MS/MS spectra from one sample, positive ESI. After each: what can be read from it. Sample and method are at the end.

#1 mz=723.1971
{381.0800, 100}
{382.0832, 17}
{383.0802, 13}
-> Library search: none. Ranked ion formulas (unconfirmed): C29H39O21+, score 0.35; C36H35O16+, score 0.08. It comes off at 0.3 min.

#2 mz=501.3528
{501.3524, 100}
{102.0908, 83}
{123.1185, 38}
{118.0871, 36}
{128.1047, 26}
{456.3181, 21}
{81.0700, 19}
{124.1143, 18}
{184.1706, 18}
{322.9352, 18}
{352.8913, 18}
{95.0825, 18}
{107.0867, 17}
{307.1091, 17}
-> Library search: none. No formula scored well. Fragments with one fitting formula: 123.1185 C9H15+, 118.0871 C5H12NO2+, 107.0867 C8H11+. It comes off at 3.6 min.

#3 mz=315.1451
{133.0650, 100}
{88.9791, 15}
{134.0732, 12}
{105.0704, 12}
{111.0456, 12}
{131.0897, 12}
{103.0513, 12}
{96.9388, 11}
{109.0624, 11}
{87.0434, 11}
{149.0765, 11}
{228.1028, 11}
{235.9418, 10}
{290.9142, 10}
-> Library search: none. Ranked ion formulas (unconfirmed): C16H19N4O3+, score 0.14. Fragments with one fitting formula: 111.0456 C6H7O2+, 105.0704 C8H9+, 87.0434 C4H7O2+. It comes off at 3.7 min.

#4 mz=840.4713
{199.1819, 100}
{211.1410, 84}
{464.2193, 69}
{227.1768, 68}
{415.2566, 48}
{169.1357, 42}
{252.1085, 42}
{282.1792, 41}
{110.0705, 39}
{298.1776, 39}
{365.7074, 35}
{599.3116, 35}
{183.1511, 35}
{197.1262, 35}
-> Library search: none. No formula scored well. Fragments with one fitting formula: 169.1357 C9H17N2O+. It comes off at 4.1 min.

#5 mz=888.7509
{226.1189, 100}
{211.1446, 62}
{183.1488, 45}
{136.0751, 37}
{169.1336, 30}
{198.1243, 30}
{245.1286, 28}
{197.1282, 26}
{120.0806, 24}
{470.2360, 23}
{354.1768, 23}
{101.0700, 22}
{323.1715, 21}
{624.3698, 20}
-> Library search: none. No formula scored well. Fragments with one fitting formula: 101.0700 C4H9N2O+. It comes off at 5.0 min.

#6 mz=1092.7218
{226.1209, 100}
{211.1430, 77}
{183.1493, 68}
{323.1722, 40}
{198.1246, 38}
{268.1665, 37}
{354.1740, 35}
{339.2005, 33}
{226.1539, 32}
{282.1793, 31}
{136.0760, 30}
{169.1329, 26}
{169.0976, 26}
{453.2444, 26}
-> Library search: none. No formula scored well. It comes off at 5.0 min.

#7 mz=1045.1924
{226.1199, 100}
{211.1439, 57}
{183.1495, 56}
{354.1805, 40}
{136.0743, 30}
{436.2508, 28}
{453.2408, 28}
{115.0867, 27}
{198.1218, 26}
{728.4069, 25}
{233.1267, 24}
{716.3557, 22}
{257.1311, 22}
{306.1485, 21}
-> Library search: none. No formula scored well. Fragments with one fitting formula: 115.0867 C5H11N2O+. It comes off at 5.1 min.

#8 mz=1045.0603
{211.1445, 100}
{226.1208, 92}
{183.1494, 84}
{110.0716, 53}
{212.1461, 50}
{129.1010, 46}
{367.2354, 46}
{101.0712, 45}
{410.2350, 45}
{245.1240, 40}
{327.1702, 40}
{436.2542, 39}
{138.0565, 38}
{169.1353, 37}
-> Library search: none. No formula scored well. Fragments with one fitting formula: 169.1353 C9H17N2O+, 101.0712 C4H9N2O+. It comes off at 5.1 min.

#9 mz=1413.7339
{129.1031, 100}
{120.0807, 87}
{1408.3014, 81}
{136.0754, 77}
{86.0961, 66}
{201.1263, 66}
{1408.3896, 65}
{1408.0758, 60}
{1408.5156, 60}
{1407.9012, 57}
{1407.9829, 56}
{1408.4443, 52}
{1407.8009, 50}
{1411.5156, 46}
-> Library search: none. No formula scored well. Fragments with one fitting formula: 86.0961 C5H12N+. It comes off at 5.1 min.

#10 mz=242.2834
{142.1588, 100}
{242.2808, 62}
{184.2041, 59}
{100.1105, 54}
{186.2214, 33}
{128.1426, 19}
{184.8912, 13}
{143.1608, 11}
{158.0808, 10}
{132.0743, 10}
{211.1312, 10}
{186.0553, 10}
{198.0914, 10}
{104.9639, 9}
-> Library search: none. No formula scored well. Losses from the precursor: C4H8 to 186.2214. Fragments with one fitting formula: 142.1588 C9H20N+, 128.1426 C8H18N+. It comes off at 14.0 min.

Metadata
Species: Homo sapiens
MS platform: maXis
Method: RPLC positive mode, maXis impact HD
Material: breast milk
Study: human breast milk metabolomics (positive mode)
